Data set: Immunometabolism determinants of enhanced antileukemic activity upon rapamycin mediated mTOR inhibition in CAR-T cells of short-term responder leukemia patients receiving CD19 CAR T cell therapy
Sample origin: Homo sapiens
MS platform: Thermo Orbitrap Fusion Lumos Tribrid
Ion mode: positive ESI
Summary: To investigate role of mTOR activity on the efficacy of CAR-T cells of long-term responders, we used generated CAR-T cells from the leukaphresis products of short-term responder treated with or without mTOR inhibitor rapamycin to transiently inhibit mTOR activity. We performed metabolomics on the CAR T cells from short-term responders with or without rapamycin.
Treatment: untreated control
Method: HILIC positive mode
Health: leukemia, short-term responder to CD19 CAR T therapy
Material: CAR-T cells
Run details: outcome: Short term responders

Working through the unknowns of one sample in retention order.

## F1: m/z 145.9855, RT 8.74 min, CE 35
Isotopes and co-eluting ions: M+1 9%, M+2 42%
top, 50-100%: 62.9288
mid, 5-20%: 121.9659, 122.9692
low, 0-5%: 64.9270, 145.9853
Likely inorganic or metal-containing ion. Confidence 0.80.

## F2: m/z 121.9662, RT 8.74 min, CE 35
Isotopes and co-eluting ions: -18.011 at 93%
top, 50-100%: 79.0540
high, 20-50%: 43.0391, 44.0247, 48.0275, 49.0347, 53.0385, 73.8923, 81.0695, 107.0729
No formula scored well. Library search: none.

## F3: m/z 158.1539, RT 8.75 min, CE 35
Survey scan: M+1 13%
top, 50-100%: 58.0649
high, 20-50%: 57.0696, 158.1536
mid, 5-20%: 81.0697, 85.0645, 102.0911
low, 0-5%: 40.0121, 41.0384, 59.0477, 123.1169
Tentatively 2,2,6,6-Tetramethyl-4-piperidinol, CC1(C)CC(O)CC(C)(C)N1 or a related isomer (C9H19NO, [M+H]+). Confidence 0.52.
Peaks:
158.1536 precursor
123.1169 C9H15+ (loss of H2O + NH3)
102.0911 C5H12NO+ (loss of C4H8)
85.0645 C5H9O+ (loss of C4H11N)
81.0697 C6H9+ (loss of C3H11NO)
58.0649 C3H8N+ (loss of C6H12O)
57.0696 C4H9+ (loss of C5H11NO)
41.0384 C3H5+ (loss of C6H15NO)
Possible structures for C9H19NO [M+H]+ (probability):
2,2,6,6-Tetramethyl-4-piperidinol, CC1(C)CC(O)CC(C)(C)N1 (0.45)
something else (0.55)
